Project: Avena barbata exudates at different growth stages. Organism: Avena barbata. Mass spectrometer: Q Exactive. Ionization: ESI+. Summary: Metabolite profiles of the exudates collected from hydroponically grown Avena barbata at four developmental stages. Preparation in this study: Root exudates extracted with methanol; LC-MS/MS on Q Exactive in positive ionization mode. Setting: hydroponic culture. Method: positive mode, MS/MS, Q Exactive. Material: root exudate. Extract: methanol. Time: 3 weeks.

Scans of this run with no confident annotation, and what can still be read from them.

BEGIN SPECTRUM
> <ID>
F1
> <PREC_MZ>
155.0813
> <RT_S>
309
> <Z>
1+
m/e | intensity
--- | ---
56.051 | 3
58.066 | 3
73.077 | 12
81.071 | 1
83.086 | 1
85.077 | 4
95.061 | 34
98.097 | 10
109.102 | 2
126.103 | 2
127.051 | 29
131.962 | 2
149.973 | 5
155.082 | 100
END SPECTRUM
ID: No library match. No confident formula. Low-mass fragments fit 127.051 C5H7N2O2+, 95.061 C5H7N2+, 85.077 C4H9N2+, 73.077 C3H9N2+, 58.066 C3H8N+, 56.051 C3H6N+.

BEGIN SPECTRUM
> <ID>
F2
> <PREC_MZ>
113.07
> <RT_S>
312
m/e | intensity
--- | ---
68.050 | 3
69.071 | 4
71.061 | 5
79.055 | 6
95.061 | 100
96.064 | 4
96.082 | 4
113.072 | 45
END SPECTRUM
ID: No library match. No confident formula. Low-mass fragments fit 95.061 C5H7N2+.

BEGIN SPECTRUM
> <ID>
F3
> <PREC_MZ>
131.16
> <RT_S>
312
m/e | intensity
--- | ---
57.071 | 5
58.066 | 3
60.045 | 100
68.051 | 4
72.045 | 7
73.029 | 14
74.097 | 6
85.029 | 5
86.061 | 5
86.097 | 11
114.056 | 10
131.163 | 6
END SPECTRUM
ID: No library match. No confident formula.

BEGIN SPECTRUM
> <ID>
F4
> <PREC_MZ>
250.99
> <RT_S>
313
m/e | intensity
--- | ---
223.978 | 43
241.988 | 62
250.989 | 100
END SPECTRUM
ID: Reads as inorganic or metal-containing ion.

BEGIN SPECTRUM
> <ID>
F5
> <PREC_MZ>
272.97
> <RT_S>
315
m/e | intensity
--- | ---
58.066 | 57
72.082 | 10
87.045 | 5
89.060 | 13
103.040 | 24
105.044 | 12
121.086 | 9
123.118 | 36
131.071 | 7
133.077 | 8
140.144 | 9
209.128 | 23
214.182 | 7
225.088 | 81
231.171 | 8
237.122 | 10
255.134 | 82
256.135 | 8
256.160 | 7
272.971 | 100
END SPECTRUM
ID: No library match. No confident formula. Low-mass fragments fit 72.082 C4H10N+, 58.066 C3H8N+.

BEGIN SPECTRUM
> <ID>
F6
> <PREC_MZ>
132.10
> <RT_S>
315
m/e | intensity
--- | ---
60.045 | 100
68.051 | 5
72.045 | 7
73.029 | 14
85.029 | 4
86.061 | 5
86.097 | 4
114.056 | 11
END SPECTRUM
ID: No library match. No confident formula. Low-mass fragments fit 86.061 C4H8NO+, 72.045 C3H6NO+, 60.045 C2H6NO+.

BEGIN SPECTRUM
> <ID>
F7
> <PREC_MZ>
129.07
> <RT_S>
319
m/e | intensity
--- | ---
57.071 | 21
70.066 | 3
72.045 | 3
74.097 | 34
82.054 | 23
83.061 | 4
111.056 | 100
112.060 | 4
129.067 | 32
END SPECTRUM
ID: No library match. No confident formula.

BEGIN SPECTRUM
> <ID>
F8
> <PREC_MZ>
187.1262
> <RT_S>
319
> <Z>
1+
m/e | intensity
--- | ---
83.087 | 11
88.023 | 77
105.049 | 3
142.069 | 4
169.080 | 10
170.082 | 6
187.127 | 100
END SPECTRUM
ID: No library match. No confident formula. Low-mass fragments fit 83.087 C6H11+.

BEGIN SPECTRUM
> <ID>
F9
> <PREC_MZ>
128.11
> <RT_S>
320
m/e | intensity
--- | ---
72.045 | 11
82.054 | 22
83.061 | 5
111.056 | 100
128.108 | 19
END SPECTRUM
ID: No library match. No confident formula. Low-mass fragments fit 72.045 C3H6NO+.

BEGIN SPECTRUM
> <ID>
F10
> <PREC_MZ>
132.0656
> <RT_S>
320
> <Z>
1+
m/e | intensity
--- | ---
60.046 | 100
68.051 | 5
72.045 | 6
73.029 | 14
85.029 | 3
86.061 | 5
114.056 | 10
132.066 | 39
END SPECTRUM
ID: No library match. No confident formula. Low-mass fragments fit 114.056 C5H8NO2+, 86.061 C4H8NO+, 73.029 C3H5O2+, 72.045 C3H6NO+, 68.051 C4H6N+.

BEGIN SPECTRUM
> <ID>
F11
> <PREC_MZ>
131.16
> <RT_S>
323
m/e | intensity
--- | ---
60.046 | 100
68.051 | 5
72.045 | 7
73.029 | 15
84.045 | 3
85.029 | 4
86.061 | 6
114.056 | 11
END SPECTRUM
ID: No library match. No confident formula.

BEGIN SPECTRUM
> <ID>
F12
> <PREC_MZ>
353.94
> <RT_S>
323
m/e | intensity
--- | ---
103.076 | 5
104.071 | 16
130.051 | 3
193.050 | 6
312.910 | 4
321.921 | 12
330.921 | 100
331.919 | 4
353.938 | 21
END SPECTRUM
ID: Reads as inorganic or metal-containing ion.

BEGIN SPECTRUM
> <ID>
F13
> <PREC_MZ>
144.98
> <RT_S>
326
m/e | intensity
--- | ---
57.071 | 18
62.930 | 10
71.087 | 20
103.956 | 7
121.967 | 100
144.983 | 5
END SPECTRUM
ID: Reads as inorganic or metal-containing ion.

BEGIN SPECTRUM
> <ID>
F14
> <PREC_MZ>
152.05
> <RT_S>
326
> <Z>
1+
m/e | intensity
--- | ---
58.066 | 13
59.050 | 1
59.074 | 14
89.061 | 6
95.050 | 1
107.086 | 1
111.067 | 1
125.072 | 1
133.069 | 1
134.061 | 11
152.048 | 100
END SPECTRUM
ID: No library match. No confident formula. Low-mass fragments fit 89.061 C4H9O2+. Commonly read as 89.061 (polyethylene glycol unit), though other structures fit.

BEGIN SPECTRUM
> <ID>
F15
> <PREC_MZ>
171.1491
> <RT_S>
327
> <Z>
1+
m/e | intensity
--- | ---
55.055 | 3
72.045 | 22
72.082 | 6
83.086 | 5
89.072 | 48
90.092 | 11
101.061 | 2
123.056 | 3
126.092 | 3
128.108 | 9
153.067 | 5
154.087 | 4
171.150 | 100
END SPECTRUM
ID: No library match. No confident formula. Low-mass fragments fit 128.108 C7H14NO+, 90.092 C4H12NO+, 89.072 C3H9N2O+, 83.086 C6H11+, 72.082 C4H10N+, 72.045 C3H6NO+.

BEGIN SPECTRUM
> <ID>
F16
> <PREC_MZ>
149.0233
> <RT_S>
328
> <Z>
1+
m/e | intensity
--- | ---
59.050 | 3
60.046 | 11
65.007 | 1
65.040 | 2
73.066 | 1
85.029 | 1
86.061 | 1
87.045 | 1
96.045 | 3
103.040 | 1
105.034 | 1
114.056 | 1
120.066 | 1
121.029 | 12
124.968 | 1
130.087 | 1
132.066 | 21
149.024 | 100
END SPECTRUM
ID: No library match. No confident formula. Low-mass fragments fit 114.056 C5H8NO2+, 86.061 C4H8NO+, 65.040 C5H5+.

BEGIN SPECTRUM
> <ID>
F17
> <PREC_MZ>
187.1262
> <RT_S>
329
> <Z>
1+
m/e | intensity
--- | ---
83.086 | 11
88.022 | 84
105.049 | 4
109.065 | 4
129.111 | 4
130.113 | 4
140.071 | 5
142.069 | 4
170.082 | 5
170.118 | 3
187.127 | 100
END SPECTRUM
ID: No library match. No confident formula. Low-mass fragments fit 83.086 C6H11+.

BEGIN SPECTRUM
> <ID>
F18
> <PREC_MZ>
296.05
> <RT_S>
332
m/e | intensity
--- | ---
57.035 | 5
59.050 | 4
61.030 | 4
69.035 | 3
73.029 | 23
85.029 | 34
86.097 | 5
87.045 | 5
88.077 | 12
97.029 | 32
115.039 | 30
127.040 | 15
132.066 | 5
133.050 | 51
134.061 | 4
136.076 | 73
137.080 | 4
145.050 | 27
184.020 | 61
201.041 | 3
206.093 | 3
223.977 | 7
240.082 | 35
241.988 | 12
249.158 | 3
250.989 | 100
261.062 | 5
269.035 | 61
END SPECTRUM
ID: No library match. No confident formula. Low-mass fragments fit 132.066 C5H10NO3+, 115.039 C5H7O3+, 88.077 C4H10NO+, 87.045 C4H7O2+, 85.029 C4H5O2+, 73.029 C3H5O2+.

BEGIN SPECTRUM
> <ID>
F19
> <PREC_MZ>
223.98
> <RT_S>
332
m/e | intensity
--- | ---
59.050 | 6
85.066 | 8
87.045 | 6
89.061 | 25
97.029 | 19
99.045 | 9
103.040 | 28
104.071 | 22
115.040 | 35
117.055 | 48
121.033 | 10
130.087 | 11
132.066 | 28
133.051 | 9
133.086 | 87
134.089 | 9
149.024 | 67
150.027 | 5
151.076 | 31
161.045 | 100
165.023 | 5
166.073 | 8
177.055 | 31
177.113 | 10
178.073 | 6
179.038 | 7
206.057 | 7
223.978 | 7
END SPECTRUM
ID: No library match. No confident formula.
